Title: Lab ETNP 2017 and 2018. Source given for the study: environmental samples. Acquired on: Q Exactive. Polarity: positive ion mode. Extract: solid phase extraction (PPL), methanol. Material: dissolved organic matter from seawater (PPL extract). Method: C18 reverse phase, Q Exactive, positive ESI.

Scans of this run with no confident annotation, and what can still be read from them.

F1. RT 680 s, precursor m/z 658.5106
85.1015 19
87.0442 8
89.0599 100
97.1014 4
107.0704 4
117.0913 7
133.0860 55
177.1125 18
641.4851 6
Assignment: Tentatively C13-Alcohol-10-ethoxylate, CCCCCCCCCCCCCOCCOCCOCCOCCOCCOCCOCCOCCOCCOCCO or a related isomer (C33H68O11, [M+NH4]+). Class: Organooxygen compounds. (p = 0.52).
Peak formulas, by exact mass: 85.1015 C6H13+; 87.0442 C4H7O2+; 89.0599 C4H9O2+; 97.1014 C7H13+; 107.0704 C4H11O3+; 117.0913 C6H13O2+; 133.0860 C6H13O3+; 177.1125 C8H17O4+; 641.4851 C33H69O11+ (NH3 lost)
Possible structures for C33H68O11 [M+NH4]+ (probability): 0.41 C13-Alcohol-10-ethoxylate, CCCCCCCCCCCCCOCCOCCOCCOCCOCCOCCOCCOCCOCCOCCO; 0.05 CC(C)CCCCCCCCCCOCCOCCOCCOCCOCCOCCOCCOCCOCCOCCO; 0.54 other

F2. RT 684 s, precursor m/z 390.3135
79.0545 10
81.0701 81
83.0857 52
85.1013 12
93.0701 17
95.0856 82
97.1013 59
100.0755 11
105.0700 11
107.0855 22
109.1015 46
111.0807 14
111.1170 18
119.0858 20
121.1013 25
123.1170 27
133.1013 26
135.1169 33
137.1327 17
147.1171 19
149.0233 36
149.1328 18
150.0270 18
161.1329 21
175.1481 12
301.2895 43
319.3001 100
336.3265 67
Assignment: Low-mass fragments fit 161.1329 C12H17+, 149.1328 C11H17+, 147.1171 C11H15+, 137.1327 C10H17+, 135.1169 C10H15+, 133.1013 C10H13+, 123.1170 C9H15+, 121.1013 C9H13+, 119.0858 C9H11+, 111.1170 C8H15+, 111.0807 C7H11O+, 109.1015 C8H13+, 107.0855 C8H11+, 105.0700 C8H9+, 100.0755 C5H10NO+, 97.1013 C7H13+, 95.0856 C7H11+, 93.0701 C7H9+, 85.1013 C6H13+, 83.0857 C6H11+, 81.0701 C6H9+, 79.0545 C6H7+.

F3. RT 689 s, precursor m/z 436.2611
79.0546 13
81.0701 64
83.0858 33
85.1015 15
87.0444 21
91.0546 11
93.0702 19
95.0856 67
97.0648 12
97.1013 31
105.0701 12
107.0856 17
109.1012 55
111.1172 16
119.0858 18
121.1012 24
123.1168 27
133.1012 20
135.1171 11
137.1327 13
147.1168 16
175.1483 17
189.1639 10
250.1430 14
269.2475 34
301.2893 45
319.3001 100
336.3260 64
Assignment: Low-mass fragments fit 147.1168 C11H15+, 137.1327 C10H17+, 135.1171 C10H15+, 133.1012 C10H13+, 123.1168 C9H15+, 121.1012 C9H13+, 119.0858 C9H11+, 111.1172 C8H15+, 109.1012 C8H13+, 107.0856 C8H11+, 105.0701 C8H9+, 97.1013 C7H13+, 97.0648 C6H9O+, 95.0856 C7H11+, 93.0702 C7H9+, 91.0546 C7H7+, 87.0444 C4H7O2+, 85.1015 C6H13+, 83.0858 C6H11+, 81.0701 C6H9+, 79.0546 C6H7+. Tentative formulas, best first: C24H39NO4P+ (93% of fragment height).

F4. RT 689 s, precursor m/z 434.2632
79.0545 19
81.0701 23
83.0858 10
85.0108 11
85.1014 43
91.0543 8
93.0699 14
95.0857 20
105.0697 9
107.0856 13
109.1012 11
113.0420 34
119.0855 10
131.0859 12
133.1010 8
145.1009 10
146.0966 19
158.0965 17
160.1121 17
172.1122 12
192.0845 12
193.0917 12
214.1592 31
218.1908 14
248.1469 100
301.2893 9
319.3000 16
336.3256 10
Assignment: Tentative formulas, best first: C27H36N3S+ (96% of fragment height). If right, neutral C27H35N3S, [M+H]+. Assuming C27H36N3S+: assigned ions: 248.1469 C15H22NS+, 218.1908 C15H24N+, 214.1592 C15H20N+, 192.0845 C11H14NS+, 172.1122 C12H14N+, 160.1121 C11H14N+, 158.0965 C11H12N+, 146.0966 C10H12N+, 145.1009 C11H13+, 133.1010 C10H13+, 131.0859 C10H11+, 119.0855 C9H11+, 113.0420 C6H9S+, 109.1012 C8H13+, 107.0856 C8H11+, 105.0697 C8H9+, 95.0857 C7H11+, 93.0699 C7H9+, 91.0543 C7H7+, 85.1014 C6H13+, 85.0108 C4H5S+, 83.0858 C6H11+, 81.0701 C6H9+, 79.0545 C6H7+.

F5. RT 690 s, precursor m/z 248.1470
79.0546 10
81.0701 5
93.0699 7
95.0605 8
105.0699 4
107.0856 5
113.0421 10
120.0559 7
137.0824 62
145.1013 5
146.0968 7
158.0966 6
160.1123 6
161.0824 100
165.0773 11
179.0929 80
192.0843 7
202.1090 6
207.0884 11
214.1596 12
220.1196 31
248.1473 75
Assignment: Losses from the precursor: H2S to 214.1596. Low-mass fragments fit 160.1123 C11H14N+, 158.0966 C11H12N+, 146.0968 C10H12N+, 145.1013 C11H13+, 137.0824 C6H9N4+, 95.0605 C5H7N2+, 93.0699 C7H9+, 79.0546 C6H7+.

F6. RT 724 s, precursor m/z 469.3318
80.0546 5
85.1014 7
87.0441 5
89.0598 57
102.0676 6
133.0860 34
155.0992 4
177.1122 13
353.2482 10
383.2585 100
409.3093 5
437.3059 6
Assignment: Best ion formula, uncertain: C30H45O4+. (p = 0.84).
Peak formulas, by exact mass: 85.1014 C6H13+; 87.0441 C4H7O2+; 353.2482 C24H33O2+; 383.2585 C25H35O3+ (C5H10O lost); 409.3093 C28H41O2+ (C2H4O2 lost); 437.3059 C29H41O3+ (CH4O lost)

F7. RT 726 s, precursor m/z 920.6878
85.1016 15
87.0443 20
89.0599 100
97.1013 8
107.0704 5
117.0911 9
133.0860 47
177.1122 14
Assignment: Tentatively CCCCCCCCCCCCCCCCOCCOCCOCCOCCOCCOCCOCCOCCOCCOCCOCCOCCOCCOCCOCCO or a related isomer (C46H94O16, [M+NH4]+). Class: Organooxygen compounds. (p = 0.51).
Peak formulas, by exact mass: 85.1016 C6H13+; 87.0443 C4H7O2+; 89.0599 C4H9O2+; 97.1013 C7H13+; 107.0704 C4H11O3+; 117.0911 C6H13O2+; 133.0860 C6H13O3+; 177.1122 C8H17O4+
Possible structures for C46H94O16 [M+NH4]+ (probability): 0.37 CCCCCCCCCCCCCCCCOCCOCCOCCOCCOCCOCCOCCOCCOCCOCCOCCOCCOCCOCCOCCO; 0.63 other

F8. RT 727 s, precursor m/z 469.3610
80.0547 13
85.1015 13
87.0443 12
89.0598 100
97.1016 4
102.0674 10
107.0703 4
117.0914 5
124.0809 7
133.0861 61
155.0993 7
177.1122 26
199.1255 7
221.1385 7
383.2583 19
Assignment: Low-mass fragments fit 133.0861 C6H13O3+, 89.0598 C4H9O2+, 87.0443 C4H7O2+, 85.1015 C6H13+.

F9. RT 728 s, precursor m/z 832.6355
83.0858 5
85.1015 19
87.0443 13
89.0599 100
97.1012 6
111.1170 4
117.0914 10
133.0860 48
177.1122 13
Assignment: Tentatively CCCCCCCCCCCCCCCCOCCOCCOCCOCCOCCOCCOCCOCCOCCOCCOCCOCCOCCO or a related isomer (C42H86O14, [M+NH4]+). Class: Organooxygen compounds. (p = 0.52).
Peak formulas, by exact mass: 83.0858 C6H11+; 85.1015 C6H13+; 87.0443 C4H7O2+; 89.0599 C4H9O2+; 97.1012 C7H13+; 111.1170 C8H15+; 117.0914 C6H13O2+; 133.0860 C6H13O3+; 177.1122 C8H17O4+

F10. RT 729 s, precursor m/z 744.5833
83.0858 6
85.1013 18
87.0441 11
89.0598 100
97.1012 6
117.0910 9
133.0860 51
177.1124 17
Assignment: Tentatively CCCCCCCCCCCCCCCCOCCOCCOCCOCCOCCOCCOCCOCCOCCOCCOCCO or a related isomer (C38H78O12, [M+NH4]+). Class: Organooxygen compounds. (p = 0.63).
Peak formulas, by exact mass: 83.0858 C6H11+; 85.1013 C6H13+; 87.0441 C4H7O2+; 89.0598 C4H9O2+; 97.1012 C7H13+; 117.0910 C6H13O2+; 133.0860 C6H13O3+; 177.1124 C8H17O4+
Possible structures for C38H78O12 [M+NH4]+ (probability): 0.63 CCCCCCCCCCCCCCCCOCCOCCOCCOCCOCCOCCOCCOCCOCCOCCOCCO; 0.37 other

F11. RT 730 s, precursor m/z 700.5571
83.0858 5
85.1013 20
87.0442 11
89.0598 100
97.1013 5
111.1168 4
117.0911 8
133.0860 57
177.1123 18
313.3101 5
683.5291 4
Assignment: Tentatively CCCCCCCCCCCCCCCCOCCOCCOCCOCCOCCOCCOCCOCCOCCOCCO or a related isomer (C36H74O11, [M+NH4]+). Class: Organooxygen compounds. (p = 0.51).
Peak formulas, by exact mass: 83.0858 C6H11+; 85.1013 C6H13+; 87.0442 C4H7O2+; 89.0598 C4H9O2+; 97.1013 C7H13+; 111.1168 C8H15+; 117.0911 C6H13O2+; 133.0860 C6H13O3+; 177.1123 C8H17O4+; 313.3101 C20H41O2+; 683.5291 C36H75O11+ (NH3 lost)
Possible structures for C36H74O11 [M+NH4]+ (probability): 0.51 CCCCCCCCCCCCCCCCOCCOCCOCCOCCOCCOCCOCCOCCOCCOCCO; 0.49 other

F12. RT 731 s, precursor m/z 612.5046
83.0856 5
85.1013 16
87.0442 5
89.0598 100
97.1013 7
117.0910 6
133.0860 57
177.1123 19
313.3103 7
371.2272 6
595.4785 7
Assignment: Tentatively CCCCCCCCCCCCCCCCOCCOCCOCCOCCOCCOCCOCCOCCO or a related isomer (C32H66O9, [M+NH4]+). Class: Organooxygen compounds. (p = 0.54).
Peak formulas, by exact mass: 83.0856 C6H11+; 85.1013 C6H13+; 87.0442 C4H7O2+; 97.1013 C7H13+; 117.0910 C6H13O2+; 313.3103 C20H41O2+; 371.2272 C16H35O9+; 595.4785 C32H67O9+ (NH3 lost)
Possible structures for C32H66O9 [M+NH4]+ (probability): 0.54 CCCCCCCCCCCCCCCCOCCOCCOCCOCCOCCOCCOCCOCCO; 0.46 other

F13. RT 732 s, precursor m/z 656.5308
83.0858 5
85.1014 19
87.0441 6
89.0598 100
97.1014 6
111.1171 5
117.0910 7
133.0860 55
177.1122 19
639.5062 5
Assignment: Tentatively CCCCCCCCCCCCCCCCOCCOCCOCCOCCOCCOCCOCCOCCOCCO or a related isomer (C34H70O10, [M+NH4]+). Class: Organooxygen compounds. (p = 0.67).
Peak formulas, by exact mass: 83.0858 C6H11+; 85.1014 C6H13+; 87.0441 C4H7O2+; 97.1014 C7H13+; 111.1171 C8H15+; 117.0910 C6H13O2+; 639.5062 C34H71O10+ (NH3 lost)
Possible structures for C34H70O10 [M+NH4]+ (probability): 0.67 CCCCCCCCCCCCCCCCOCCOCCOCCOCCOCCOCCOCCOCCOCCO; 0.33 other

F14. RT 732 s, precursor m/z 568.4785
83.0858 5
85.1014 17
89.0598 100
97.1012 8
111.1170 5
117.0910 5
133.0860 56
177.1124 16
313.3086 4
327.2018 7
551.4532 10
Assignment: Tentatively CCCCCCCCCCCCCCCCOCCOCCOCCOCCOCCOCCOCCO or a related isomer (C30H62O8, [M+NH4]+). Class: Organooxygen compounds. (p = 0.70).
Peak formulas, by exact mass: 83.0858 C6H11+; 85.1014 C6H13+; 97.1012 C7H13+; 111.1170 C8H15+; 117.0910 C6H13O2+; 327.2018 C14H31O8+; 551.4532 C30H63O8+ (NH3 lost)
Possible structures for C30H62O8 [M+NH4]+ (probability): 0.70 CCCCCCCCCCCCCCCCOCCOCCOCCOCCOCCOCCOCCO; 0.30 other

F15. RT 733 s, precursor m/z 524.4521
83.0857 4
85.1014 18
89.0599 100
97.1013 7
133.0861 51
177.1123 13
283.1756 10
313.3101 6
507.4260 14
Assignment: Tentatively CCCCCCCCCCCCCCCCOCCOCCOCCOCCOCCOCCO or a related isomer (C28H58O7, [M+NH4]+). Class: Organooxygen compounds. (p = 0.57).
Peak formulas, by exact mass: 83.0857 C6H11+; 85.1014 C6H13+; 97.1013 C7H13+; 283.1756 C12H27O7+; 507.4260 C28H59O7+ (NH3 lost)
Possible structures for C28H58O7 [M+NH4]+ (probability): 0.57 CCCCCCCCCCCCCCCCOCCOCCOCCOCCOCCOCCO; 0.43 other
